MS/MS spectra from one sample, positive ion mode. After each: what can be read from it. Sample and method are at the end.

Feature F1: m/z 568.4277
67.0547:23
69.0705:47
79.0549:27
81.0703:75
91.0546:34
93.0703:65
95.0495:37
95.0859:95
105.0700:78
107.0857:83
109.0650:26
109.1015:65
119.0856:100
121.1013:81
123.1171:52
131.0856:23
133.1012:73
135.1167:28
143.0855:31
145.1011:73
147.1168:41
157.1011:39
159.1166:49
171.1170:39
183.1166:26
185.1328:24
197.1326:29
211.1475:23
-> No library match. No formula scored well. By mass alone: 171.1170 C13H15+, 159.1166 C12H15+, 157.1011 C12H13+, 147.1168 C11H15+, 145.1011 C11H13+, 143.0855 C11H11+, 131.0856 C10H11+, 123.1171 C9H15+, 119.0856 C9H11+, 109.1015 C8H13+, 109.0650 C7H9O+, 107.0857 C8H11+, 105.0700 C8H9+, 95.0859 C7H11+, 95.0495 C6H7O+, 93.0703 C7H9+, 91.0546 C7H7+, 81.0703 C6H9+, 79.0549 C6H7+, 69.0705 C5H9+, 67.0547 C5H7+. It comes off at 601 s.

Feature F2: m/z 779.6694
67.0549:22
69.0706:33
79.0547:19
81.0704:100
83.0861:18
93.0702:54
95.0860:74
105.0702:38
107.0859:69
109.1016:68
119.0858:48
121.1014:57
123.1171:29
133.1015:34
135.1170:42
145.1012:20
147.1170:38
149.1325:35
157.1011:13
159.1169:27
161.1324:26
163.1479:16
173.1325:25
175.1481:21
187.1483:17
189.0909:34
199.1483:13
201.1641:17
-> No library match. No formula scored well. By mass alone: 173.1325 C13H17+, 163.1479 C12H19+, 161.1324 C12H17+, 159.1169 C12H15+, 157.1011 C12H13+, 149.1325 C11H17+, 147.1170 C11H15+, 145.1012 C11H13+, 123.1171 C9H15+, 119.0858 C9H11+, 109.1016 C8H13+, 107.0859 C8H11+, 105.0702 C8H9+, 95.0860 C7H11+, 93.0702 C7H9+, 83.0861 C6H11+, 81.0704 C6H9+, 79.0547 C6H7+, 67.0549 C5H7+. It comes off at 616 s.

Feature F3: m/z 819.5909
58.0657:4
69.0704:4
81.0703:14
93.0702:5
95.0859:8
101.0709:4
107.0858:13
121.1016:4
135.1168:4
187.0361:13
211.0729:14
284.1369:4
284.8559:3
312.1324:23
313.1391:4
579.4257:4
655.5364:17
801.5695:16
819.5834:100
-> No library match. No formula scored well. By mass alone: 107.0858 C8H11+, 101.0709 C4H9N2O+, 95.0859 C7H11+, 93.0702 C7H9+, 81.0703 C6H9+, 69.0704 C5H9+, 58.0657 C3H8N+. It comes off at 614 s.

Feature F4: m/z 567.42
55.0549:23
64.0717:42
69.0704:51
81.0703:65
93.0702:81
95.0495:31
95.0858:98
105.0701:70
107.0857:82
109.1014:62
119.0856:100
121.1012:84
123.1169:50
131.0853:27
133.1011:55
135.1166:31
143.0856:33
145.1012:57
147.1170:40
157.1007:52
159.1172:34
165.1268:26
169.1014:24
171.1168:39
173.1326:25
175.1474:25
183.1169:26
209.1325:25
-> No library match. No formula scored well. By mass alone: 173.1326 C13H17+, 171.1168 C13H15+, 169.1014 C13H13+, 159.1172 C12H15+, 147.1170 C11H15+, 145.1012 C11H13+, 143.0856 C11H11+, 131.0853 C10H11+, 123.1169 C9H15+, 119.0856 C9H11+, 109.1014 C8H13+, 107.0857 C8H11+, 105.0701 C8H9+, 95.0858 C7H11+, 95.0495 C6H7O+, 93.0702 C7H9+, 81.0703 C6H9+, 69.0704 C5H9+. It comes off at 602 s.

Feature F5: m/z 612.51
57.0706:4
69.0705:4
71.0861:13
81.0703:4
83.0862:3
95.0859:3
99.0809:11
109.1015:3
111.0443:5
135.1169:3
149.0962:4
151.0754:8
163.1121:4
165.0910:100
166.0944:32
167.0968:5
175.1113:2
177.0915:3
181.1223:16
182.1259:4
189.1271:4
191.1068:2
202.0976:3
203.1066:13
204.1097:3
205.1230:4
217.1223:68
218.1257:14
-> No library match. No formula scored well. By mass alone: 111.0443 C6H7O2+, 99.0809 C6H11O+, 71.0861 C5H11+. It comes off at 606 s.

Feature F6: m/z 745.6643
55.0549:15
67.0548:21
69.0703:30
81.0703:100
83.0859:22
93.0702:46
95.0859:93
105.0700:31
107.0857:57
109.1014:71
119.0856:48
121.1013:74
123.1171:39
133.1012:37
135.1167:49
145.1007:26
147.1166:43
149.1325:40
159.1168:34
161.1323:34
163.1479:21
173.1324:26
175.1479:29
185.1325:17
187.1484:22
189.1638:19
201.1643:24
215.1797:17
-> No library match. No formula scored well. By mass alone: 173.1324 C13H17+, 163.1479 C12H19+, 161.1323 C12H17+, 159.1168 C12H15+, 149.1325 C11H17+, 147.1166 C11H15+, 123.1171 C9H15+, 119.0856 C9H11+, 109.1014 C8H13+, 107.0857 C8H11+, 105.0700 C8H9+, 95.0859 C7H11+, 93.0702 C7H9+, 83.0859 C6H11+, 81.0703 C6H9+, 69.0703 C5H9+, 67.0548 C5H7+. It comes off at 604 s.

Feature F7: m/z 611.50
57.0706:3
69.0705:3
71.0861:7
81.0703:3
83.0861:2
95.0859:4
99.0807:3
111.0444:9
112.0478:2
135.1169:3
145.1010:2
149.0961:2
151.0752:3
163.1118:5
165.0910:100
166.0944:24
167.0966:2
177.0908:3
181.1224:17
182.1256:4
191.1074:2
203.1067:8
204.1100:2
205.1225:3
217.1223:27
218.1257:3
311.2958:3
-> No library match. No formula scored well. By mass alone: 111.0444 C6H7O2+, 71.0861 C5H11+. It comes off at 605 s.

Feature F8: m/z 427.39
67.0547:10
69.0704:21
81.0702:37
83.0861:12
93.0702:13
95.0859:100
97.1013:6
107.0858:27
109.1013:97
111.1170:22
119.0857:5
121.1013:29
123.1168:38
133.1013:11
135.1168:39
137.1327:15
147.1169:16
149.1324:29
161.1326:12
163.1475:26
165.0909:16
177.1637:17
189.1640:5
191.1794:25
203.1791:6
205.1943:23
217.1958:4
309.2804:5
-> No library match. No formula scored well. By mass alone: 161.1326 C12H17+, 149.1324 C11H17+, 147.1169 C11H15+, 137.1327 C10H17+, 123.1168 C9H15+, 111.1170 C8H15+, 109.1013 C8H13+, 107.0858 C8H11+, 97.1013 C7H13+, 95.0859 C7H11+, 93.0702 C7H9+, 83.0861 C6H11+, 81.0702 C6H9+, 69.0704 C5H9+, 67.0547 C5H7+. It comes off at 613 s.

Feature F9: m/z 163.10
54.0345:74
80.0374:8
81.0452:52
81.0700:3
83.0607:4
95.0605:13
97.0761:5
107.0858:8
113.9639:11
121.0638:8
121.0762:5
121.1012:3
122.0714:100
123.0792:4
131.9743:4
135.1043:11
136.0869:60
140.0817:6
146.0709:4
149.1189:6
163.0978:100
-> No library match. No formula scored well. By mass alone: 107.0858 C8H11+, 81.0452 C4H5N2+. It comes off at 600 s.

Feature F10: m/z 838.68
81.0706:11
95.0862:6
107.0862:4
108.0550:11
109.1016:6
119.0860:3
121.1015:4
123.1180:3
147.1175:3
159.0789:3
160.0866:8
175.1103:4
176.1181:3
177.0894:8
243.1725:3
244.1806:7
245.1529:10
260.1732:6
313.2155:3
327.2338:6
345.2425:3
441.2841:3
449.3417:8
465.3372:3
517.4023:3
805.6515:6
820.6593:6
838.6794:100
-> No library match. No formula scored well. By mass alone: 160.0866 C9H10N3+, 147.1175 C11H15+, 119.0860 C9H11+, 109.1016 C8H13+, 107.0862 C8H11+, 95.0862 C7H11+. It comes off at 613 s.

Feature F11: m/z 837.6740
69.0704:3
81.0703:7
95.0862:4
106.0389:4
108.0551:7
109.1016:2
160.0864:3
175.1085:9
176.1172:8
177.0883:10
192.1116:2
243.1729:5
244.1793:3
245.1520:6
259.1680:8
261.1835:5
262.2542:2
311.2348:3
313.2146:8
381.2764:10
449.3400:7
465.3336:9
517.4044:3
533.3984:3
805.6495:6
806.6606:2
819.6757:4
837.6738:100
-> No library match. No formula scored well. By mass alone: 109.1016 C8H13+, 95.0862 C7H11+, 81.0703 C6H9+, 69.0704 C5H9+. It comes off at 616 s.

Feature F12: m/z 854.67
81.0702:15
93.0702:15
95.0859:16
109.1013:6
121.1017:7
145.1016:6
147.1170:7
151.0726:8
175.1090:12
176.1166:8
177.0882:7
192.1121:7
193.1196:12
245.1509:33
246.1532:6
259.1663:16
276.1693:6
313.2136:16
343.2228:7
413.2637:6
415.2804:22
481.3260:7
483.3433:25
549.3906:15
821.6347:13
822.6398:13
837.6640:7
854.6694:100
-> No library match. No formula scored well. By mass alone: 147.1170 C11H15+, 145.1016 C11H13+, 109.1013 C8H13+, 95.0859 C7H11+, 93.0702 C7H9+, 81.0702 C6H9+. It comes off at 614 s.

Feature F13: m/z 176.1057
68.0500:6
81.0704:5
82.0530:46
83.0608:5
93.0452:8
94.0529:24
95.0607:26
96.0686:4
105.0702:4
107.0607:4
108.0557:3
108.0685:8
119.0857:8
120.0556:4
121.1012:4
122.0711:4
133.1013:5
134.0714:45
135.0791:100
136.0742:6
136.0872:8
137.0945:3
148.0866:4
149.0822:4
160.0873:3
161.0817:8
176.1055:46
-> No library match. No formula scored well. By mass alone: 136.0872 C7H10N3+, 134.0714 C7H8N3+, 119.0857 C9H11+, 68.0500 C4H6N+. It comes off at 610 s.

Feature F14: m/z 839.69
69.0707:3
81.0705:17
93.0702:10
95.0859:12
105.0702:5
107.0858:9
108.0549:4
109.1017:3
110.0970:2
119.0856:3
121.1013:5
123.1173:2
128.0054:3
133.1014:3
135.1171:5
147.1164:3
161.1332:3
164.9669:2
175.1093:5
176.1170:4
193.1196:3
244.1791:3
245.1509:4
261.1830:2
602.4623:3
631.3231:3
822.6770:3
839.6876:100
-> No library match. No formula scored well. By mass alone: 161.1332 C12H17+, 123.1173 C9H15+, 119.0856 C9H11+, 110.0970 C7H12N+, 109.1017 C8H13+, 107.0858 C8H11+, 105.0702 C8H9+, 95.0859 C7H11+, 93.0702 C7H9+, 81.0705 C6H9+. It comes off at 601 s.

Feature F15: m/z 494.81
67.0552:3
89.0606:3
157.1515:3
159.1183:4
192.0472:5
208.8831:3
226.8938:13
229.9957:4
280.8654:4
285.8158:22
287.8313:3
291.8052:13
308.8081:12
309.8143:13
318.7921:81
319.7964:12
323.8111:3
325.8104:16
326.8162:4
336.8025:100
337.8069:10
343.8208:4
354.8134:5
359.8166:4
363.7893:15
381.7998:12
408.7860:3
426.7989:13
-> Likely inorganic or metal-containing ion. (p = 0.80). It comes off at 609 s.

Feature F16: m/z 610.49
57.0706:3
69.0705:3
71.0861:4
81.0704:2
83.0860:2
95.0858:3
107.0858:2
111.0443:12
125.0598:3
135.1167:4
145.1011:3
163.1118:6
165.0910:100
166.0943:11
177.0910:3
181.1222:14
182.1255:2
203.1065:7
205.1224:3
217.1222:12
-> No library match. No formula scored well. By mass alone: 163.1118 C11H15O+, 111.0443 C6H7O2+. It comes off at 607 s.

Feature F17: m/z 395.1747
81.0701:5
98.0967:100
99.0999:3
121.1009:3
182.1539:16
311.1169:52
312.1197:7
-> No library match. No formula scored well. By mass alone: 98.0967 C6H12N+. It comes off at 615 s.

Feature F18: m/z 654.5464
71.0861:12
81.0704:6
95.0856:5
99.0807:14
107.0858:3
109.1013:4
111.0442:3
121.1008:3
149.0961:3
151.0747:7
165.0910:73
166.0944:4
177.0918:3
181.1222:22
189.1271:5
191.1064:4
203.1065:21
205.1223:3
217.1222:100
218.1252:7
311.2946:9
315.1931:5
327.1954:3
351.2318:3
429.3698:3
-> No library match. No formula scored well. By mass alone: 99.0807 C6H11O+, 81.0704 C6H9+, 71.0861 C5H11+. It comes off at 606 s.

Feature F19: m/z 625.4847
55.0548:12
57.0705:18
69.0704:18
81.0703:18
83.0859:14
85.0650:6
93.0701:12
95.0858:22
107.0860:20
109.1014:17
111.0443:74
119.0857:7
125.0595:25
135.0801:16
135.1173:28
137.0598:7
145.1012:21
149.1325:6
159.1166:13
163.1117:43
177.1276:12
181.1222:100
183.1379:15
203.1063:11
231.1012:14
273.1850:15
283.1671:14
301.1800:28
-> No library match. No formula scored well. By mass alone: 163.1117 C11H15O+, 159.1166 C12H15+, 149.1325 C11H17+, 145.1012 C11H13+, 125.0595 C7H9O2+, 119.0857 C9H11+, 111.0443 C6H7O2+, 109.1014 C8H13+, 107.0860 C8H11+, 95.0858 C7H11+, 93.0701 C7H9+, 85.0650 C5H9O+, 83.0859 C6H11+, 81.0703 C6H9+, 69.0704 C5H9+, 57.0705 C4H9+, 55.0548 C4H7+. It comes off at 607 s.

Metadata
Organism or sample type: Euphorbiaceae
Mass spectrometer: Q-Exactive Plus
Preparation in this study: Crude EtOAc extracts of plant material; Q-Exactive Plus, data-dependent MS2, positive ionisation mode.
Sample metadata: setting: New Caledonia; material: plant crude extract; extract: ethyl acetate; method: Q-Exactive Plus, ddMS2, positive mode
Project: New Caledonian Euphorbiaceae part1
MassIVE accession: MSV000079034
